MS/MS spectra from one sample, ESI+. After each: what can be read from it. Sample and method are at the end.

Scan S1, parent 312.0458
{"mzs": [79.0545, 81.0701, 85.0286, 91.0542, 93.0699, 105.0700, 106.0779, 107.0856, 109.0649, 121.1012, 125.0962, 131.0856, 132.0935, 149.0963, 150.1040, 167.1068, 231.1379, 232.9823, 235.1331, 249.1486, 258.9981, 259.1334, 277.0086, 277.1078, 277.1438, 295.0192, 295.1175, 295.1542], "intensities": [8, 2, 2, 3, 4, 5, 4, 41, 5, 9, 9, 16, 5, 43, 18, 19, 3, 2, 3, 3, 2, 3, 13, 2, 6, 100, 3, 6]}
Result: Mass differences fit NH3 to 295.0192, H2O + NH3 to 277.0086. Formula candidates: C13H15NO4PS+ (score 0.53, explains 85%); C14H15ClNO3S+ (score 0.33, explains 85%). If C13H15NO4PS+: main product ions: 295.0192 C13H12O4PS+, 277.0086 C13H10O3PS+, 149.0963 C10H13O+, 131.0856 C10H11+, 121.1012 C9H13+, 109.0649 C7H9O+, 107.0856 C8H11+, 105.0700 C8H9+, 93.0699 C7H9+, 79.0545 C6H7+. Eluted at 6.3 min.

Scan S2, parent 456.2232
{"mzs": [109.0648, 137.0598, 283.1332, 297.1489, 301.1441, 315.1229, 315.1597, 325.1439, 329.1388, 343.1173, 343.1547, 347.1495, 357.1706, 361.1282, 361.1657, 371.1496, 375.1434, 375.1815, 385.1644, 389.1223, 389.1604, 393.1485, 403.1769, 407.1240, 407.1707, 421.1453, 421.1938, 439.1478], "intensities": [30, 49, 39, 35, 36, 33, 32, 34, 34, 30, 53, 32, 56, 42, 44, 37, 43, 56, 34, 32, 45, 33, 85, 33, 31, 58, 100, 35], "ion": ["C7H9O+", "C8H9O2+", "", "C19H21O3+", "", "", "C19H23O4+", "C20H21O4+", "C19H21O5+", "C19H19O6+", "C20H23O5+", "C19H23O6+", "C21H25O5+ (CH9NO4 lost)", "C19H21O7+ (C3H13NO2 lost)", "C20H25O6+ (C2H9NO3 lost)", "C21H23O6+ (CH11NO3 lost)", "C20H23O7+ (C2H11NO2 lost)", "C21H27O6+ (CH7NO3 lost)", "C22H25O6+ (H9NO3 lost)", "", "C21H25O7+ (CH9NO2 lost)", "", "", "", "C21H27O8+ (CH7NO lost)", "", "", ""]}
Result: Composition C22H34NO9+; not identified further. Eluted at 6.3 min.

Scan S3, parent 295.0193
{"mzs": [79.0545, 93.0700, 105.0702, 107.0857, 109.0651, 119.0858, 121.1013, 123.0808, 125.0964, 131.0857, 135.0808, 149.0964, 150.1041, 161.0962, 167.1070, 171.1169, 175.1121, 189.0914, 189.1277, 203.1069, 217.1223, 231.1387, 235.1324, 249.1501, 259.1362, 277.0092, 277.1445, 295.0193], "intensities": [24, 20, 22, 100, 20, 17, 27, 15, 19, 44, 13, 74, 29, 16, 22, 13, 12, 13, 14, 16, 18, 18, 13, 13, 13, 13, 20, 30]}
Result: Mass differences fit H2O to 277.0092. By mass alone: 93.0700 C7H9+, 79.0545 C6H7+. Eluted at 6.3 min.

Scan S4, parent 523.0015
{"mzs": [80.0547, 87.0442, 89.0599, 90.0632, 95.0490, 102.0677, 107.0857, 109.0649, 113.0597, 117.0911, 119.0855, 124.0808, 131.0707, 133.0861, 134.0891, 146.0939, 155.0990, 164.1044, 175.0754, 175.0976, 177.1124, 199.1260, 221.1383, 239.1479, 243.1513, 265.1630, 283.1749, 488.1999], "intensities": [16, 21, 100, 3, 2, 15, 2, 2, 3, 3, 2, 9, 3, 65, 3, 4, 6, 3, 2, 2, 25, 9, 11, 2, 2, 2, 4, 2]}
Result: By mass alone: 133.0861 C6H13O3+, 89.0599 C4H9O2+, 87.0442 C4H7O2+. Eluted at 6.3 min.

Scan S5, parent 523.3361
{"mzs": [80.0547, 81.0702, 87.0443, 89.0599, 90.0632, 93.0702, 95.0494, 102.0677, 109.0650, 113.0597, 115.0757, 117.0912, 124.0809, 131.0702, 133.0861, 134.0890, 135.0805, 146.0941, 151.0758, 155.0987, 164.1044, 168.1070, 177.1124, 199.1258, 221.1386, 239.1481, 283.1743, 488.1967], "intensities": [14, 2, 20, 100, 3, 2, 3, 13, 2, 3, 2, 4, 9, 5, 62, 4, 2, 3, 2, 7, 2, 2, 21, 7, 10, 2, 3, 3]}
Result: By mass alone: 133.0861 C6H13O3+, 89.0599 C4H9O2+, 87.0443 C4H7O2+. Eluted at 6.4 min.

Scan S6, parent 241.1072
{"mzs": [79.0545, 81.0701, 84.0810, 91.0542, 93.0700, 95.0856, 98.0966, 105.0700, 107.0856, 111.0806, 116.1071, 119.0856, 121.0650, 123.0806, 123.1169, 135.0806, 139.0755, 140.1435, 145.0650, 147.0806, 149.0599, 163.0756, 167.0705, 181.0862, 191.0704, 209.0812, 223.0968, 223.1314], "intensities": [3, 10, 2, 3, 3, 3, 24, 2, 30, 2, 66, 3, 3, 4, 10, 57, 13, 3, 3, 5, 3, 100, 39, 4, 16, 7, 14, 3], "ion": ["", "C6H9+", "", "", "", "", "", "", "C8H11+", "", "", "", "", "", "C9H15+", "C9H11O+", "C8H11O2+", "", "", "C10H11O+ (C2H6O4 lost)", "", "C10H11O2+ (C2H6O3 lost)", "C9H11O3+ (C3H6O2 lost)", "C10H13O3+ (C2H4O2 lost)", "C11H11O3+ (CH6O2 lost)", "C11H13O4+ (CH4O lost)", "C12H15O4+ (H2O lost)", ""]}
Result: Likely formula C12H16O5 ([M+H]+, ion C12H17O5+). Eluted at 6.4 min.

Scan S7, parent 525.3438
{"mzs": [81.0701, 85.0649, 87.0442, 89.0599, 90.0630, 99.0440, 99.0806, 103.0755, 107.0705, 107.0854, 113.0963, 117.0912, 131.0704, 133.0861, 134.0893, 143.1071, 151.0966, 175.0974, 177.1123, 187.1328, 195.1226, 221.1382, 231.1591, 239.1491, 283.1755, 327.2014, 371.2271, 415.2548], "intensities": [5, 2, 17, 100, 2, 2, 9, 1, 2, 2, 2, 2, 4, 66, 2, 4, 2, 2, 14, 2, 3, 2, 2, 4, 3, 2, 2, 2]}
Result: By mass alone: 133.0861 C6H13O3+, 99.0806 C6H11O+, 89.0599 C4H9O2+, 87.0442 C4H7O2+, 81.0701 C6H9+. Formula candidates: C29H49O8+ (score 0.32, explains 92%). Eluted at 6.4 min.

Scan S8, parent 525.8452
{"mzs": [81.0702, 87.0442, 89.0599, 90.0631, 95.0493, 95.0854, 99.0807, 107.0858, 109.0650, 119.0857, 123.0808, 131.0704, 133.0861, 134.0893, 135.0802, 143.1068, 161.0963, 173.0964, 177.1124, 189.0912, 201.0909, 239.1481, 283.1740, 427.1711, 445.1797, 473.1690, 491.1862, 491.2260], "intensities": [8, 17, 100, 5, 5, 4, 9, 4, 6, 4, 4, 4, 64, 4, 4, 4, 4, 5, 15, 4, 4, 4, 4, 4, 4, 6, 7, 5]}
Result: By mass alone: 133.0861 C6H13O3+, 109.0650 C7H9O+, 99.0807 C6H11O+, 89.0599 C4H9O2+, 87.0442 C4H7O2+, 81.0702 C6H9+. Eluted at 6.4 min.

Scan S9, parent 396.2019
{"mzs": [131.0704, 215.1071, 229.1227, 257.1175, 257.1538, 267.1383, 271.1333, 275.1281, 285.1127, 285.1488, 289.1437, 299.1643, 303.1230, 303.1593, 317.1383, 317.1752, 321.1336, 327.1595, 331.1177, 331.1547, 335.1490, 345.1330, 345.1702, 349.1284, 363.1430, 363.1811, 381.1537, 381.1923], "intensities": [100, 24, 24, 32, 23, 22, 25, 25, 22, 31, 28, 33, 43, 28, 44, 50, 26, 26, 27, 23, 49, 35, 60, 32, 77, 89, 60, 43], "ion": ["C6H11O3+", "C14H15O2+", "C15H17O2+", "", "C17H21O2+", "C18H19O2+", "C17H19O3+", "C16H19O4+", "C17H17O4+", "C18H21O3+", "C17H21O4+", "C19H23O3+ (CH7NO4 lost)", "C17H19O5+ (C3H11NO2 lost)", "C18H23O4+ (C2H7NO3 lost)", "C18H21O5+ (C2H9NO2 lost)", "C19H25O4+ (CH5NO3 lost)", "C17H21O6+ (C3H9NO lost)", "", "", "C19H23O5+ (CH7NO2 lost)", "C18H23O6+ (C2H7NO lost)", "", "", "", "", "", "", ""]}
Result: Likely formula C20H26O7 ([M+NH4]+, ion C20H30NO7+). Eluted at 6.5 min.

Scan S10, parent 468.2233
{"mzs": [99.0444, 107.0858, 135.0805, 215.1067, 229.1223, 267.1386, 295.1329, 313.1445, 327.1599, 341.1761, 345.1704, 355.1546, 359.1490, 369.1708, 373.1246, 373.1676, 387.1355, 387.1826, 391.1803, 397.1587, 401.1619, 405.1531, 405.1980, 415.1727, 419.1776, 433.1413, 433.1897, 451.2035], "intensities": [23, 26, 26, 22, 24, 24, 23, 24, 32, 28, 23, 43, 22, 40, 25, 46, 23, 46, 25, 23, 35, 23, 36, 65, 28, 24, 100, 51], "ion": ["C5H7O2+", "C8H11+", "C9H11O+", "C14H15O2+", "C15H17O2+", "", "", "", "C20H23O4+", "C21H25O4+", "C20H25O5+", "C21H23O5+", "C20H23O6+", "C22H25O5+ (CH9NO4 lost)", "", "", "", "", "", "", "", "", "", "", "", "", "", ""]}
Result: Likely formula C23H30O9 ([M+NH4]+, ion C23H34NO9+). Eluted at 6.5 min.

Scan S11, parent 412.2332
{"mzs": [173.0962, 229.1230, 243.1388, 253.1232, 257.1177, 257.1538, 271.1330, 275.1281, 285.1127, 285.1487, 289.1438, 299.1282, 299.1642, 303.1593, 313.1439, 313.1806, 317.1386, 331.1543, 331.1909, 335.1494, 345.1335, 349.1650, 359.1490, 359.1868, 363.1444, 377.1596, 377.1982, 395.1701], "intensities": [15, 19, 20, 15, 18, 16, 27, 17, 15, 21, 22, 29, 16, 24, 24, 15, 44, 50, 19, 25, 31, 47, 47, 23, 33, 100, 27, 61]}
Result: Likely formula C21H30O7 ([M+NH4]+, ion C21H34NO7+). Much of the strong signal is not assigned to this ion. Eluted at 6.6 min.

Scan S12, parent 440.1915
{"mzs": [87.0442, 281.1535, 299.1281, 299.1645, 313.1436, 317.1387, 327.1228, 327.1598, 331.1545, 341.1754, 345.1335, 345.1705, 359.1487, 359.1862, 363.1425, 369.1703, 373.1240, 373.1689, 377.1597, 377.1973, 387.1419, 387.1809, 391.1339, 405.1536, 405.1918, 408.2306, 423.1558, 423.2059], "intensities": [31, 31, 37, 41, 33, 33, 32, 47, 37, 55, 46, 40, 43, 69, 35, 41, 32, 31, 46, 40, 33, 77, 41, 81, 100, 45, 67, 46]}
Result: Likely formula C21H26O9 ([M+NH4]+, ion C21H30NO9+). Eluted at 6.6 min.

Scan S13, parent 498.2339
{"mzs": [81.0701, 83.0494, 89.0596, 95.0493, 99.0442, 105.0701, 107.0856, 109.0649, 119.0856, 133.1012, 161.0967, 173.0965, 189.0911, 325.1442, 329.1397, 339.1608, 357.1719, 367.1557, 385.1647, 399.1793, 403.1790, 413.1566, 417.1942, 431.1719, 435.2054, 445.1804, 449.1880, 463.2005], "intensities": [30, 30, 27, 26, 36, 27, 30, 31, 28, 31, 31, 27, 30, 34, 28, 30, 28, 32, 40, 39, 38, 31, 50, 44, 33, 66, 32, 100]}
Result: Likely formula C24H32O10 ([M+NH4]+, ion C24H36NO10+). Eluted at 6.7 min.

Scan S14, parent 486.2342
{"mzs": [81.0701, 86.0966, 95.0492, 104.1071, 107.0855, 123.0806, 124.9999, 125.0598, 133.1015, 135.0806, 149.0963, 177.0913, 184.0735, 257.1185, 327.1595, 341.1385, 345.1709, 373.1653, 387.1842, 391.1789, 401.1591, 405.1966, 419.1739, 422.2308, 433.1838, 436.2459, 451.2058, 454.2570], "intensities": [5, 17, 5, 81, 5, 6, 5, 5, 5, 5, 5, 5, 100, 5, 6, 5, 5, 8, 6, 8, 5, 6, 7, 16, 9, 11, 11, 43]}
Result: By mass alone: 133.1015 C10H13+, 123.0806 C8H11O+, 104.1071 C5H14NO+, 95.0492 C6H7O+, 86.0966 C5H12N+. Eluted at 6.7 min.

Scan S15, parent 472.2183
{"mzs": [89.0599, 95.0493, 99.0443, 109.0650, 117.0549, 149.0964, 167.0709, 177.0909, 189.0916, 271.1331, 299.1281, 317.1385, 331.1548, 341.1387, 345.1331, 345.1703, 359.1496, 363.1443, 373.1651, 377.1611, 391.1763, 395.1722, 405.1544, 409.1916, 419.1617, 423.1671, 437.1777, 455.1887], "intensities": [76, 43, 41, 49, 82, 41, 42, 40, 41, 42, 57, 51, 53, 49, 50, 43, 78, 41, 43, 75, 73, 46, 75, 44, 62, 64, 100, 45], "ion": ["C4H9O2+", "C6H7O+", "C5H7O2+", "C7H9O+", "C5H9O3+", "C10H13O+", "C9H11O3+", "C11H13O2+", "C12H13O2+", "", "", "", "C19H23O5+", "C20H21O5+", "C19H21O6+", "C20H25O5+", "C20H23O6+", "C19H23O7+", "C21H25O6+ (CH9NO4 lost)", "C20H25O7+ (C2H9NO3 lost)", "C21H27O7+ (CH7NO3 lost)", "", "C21H25O8+ (CH9NO2 lost)", "", "", "", "", ""]}
Result: Likely formula C22H30O10 ([M+NH4]+, ion C22H34NO10+). Eluted at 6.7 min.

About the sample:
Source given for the study: environmental samples
MS platform: Q Exactive
Study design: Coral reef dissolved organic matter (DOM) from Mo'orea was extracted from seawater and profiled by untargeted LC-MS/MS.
Setting: coral reef, Mo'orea
Method: Q Exactive LC-MS/MS, PPL extract
Material: seawater DOM (PPL extract)
Dataset: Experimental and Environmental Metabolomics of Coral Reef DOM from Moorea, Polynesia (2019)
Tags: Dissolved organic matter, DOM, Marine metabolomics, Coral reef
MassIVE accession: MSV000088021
